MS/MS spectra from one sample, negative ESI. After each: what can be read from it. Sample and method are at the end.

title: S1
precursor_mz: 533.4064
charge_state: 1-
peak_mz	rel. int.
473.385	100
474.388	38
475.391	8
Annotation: Tentative composition C29H57O8-. Another ion of the same compound would help confirm this. Retention 629 s.
Fragment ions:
- 473.385 C27H53O6-

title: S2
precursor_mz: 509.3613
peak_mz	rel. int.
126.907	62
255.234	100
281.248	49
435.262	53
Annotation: Tentative composition C27H54ClO6-. Another ion of the same compound would help confirm this. Retention 628 s.

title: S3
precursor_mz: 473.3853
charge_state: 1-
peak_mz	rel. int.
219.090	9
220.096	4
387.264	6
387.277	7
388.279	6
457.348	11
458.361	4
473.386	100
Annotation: Ion formula C27H53O6-; adduct and structure open. A better scan would help confirm this. Retention 633 s.

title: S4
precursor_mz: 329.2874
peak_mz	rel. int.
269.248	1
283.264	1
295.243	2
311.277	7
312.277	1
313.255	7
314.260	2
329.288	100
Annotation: Tentative composition C20H41OS-. A better scan would help confirm this. Retention 631 s.

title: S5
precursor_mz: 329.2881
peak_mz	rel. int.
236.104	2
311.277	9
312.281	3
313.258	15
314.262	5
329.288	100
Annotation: Tentative composition C20H41OS-. A better scan would help confirm this. Retention 630 s.
Fragment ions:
- 311.277 C20H39S-
- 313.258 C19H37OS-
- 329.288 precursor

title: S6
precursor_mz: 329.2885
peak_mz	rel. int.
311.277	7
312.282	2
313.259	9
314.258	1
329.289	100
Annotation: Tentative composition C20H41OS-. A better scan would help confirm this. Retention 627 s.

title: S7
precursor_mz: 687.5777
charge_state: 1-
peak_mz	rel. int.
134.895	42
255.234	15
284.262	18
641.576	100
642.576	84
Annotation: Tentative composition C40H79O8-. A better scan would help confirm this. Retention 633 s.

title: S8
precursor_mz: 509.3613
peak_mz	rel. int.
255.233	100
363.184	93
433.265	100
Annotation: Tentative composition C27H54ClO6-. Another ion of the same compound would help confirm this. Retention 629 s.

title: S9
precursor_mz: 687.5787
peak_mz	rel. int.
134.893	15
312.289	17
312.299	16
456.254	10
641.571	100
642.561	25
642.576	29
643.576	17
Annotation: Reads as inorganic or metal-containing ion. Retention 628 s.

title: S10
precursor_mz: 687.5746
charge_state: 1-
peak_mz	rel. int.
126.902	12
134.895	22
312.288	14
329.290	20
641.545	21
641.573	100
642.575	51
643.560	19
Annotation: Reads as inorganic or metal-containing ion. Retention 631 s.

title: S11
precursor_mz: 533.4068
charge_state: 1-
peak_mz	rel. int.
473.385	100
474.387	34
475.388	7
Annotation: Tentative composition C29H57O8-. Another ion of the same compound would help confirm this. Retention 626 s.
Fragment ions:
- 473.385 C27H53O6-

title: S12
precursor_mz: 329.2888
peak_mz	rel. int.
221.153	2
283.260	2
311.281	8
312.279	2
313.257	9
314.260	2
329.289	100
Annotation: Tentative composition C20H41OS-. A better scan would help confirm this. Retention 626 s.

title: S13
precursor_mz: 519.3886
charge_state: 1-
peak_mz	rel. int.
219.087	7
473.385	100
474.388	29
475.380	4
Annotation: Ion formula C28H55O8-; adduct and structure open. A better scan would help confirm this. Retention 629 s.
Fragment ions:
- 473.385 C27H53O6-

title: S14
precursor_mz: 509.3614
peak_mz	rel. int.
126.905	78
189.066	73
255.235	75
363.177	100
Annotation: Tentative composition C27H54ClO6-. Another ion of the same compound would help confirm this. Some main peaks are unassigned, so the spectrum may be mixed. Retention 631 s.

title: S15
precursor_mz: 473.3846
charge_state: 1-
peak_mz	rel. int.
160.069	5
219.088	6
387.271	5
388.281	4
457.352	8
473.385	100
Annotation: Tentative composition C27H53O6-. A better scan would help confirm this. Retention 631 s.
Fragment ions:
- 219.088 C9H15O6-
- 457.352 C26H49O6-
- 473.385 precursor

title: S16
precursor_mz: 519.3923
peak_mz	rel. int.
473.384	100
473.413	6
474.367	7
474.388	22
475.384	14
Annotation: Ion formula C28H55O8-; adduct and structure open. A better scan would help confirm this. Retention 626 s.
Fragment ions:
- 473.384 C27H53O6-

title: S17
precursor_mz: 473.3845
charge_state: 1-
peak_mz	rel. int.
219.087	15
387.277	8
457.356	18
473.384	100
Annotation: Tentative composition C27H53O6-. A better scan would help confirm this. Retention 629 s.

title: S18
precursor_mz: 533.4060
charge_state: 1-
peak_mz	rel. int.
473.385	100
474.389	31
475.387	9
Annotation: Tentative composition C29H57O8-. Another ion of the same compound would help confirm this. Retention 627 s.
Fragment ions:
- 473.385 C27H53O6-

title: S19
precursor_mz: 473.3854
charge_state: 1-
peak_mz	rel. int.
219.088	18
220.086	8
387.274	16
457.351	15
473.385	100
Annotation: Tentative composition C27H53O6-. A better scan would help confirm this. Retention 626 s.
Fragment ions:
- 219.088 C9H15O6-
- 387.274 C21H39O6-
- 473.385 precursor

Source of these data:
Sample origin: Asparagopsis taxiformis
Instrument: Bruker timsTOF
This injection: sampling year: 2023; material: gametophyte thalli; time: Summer; month: 6; fractiontype: I'
Data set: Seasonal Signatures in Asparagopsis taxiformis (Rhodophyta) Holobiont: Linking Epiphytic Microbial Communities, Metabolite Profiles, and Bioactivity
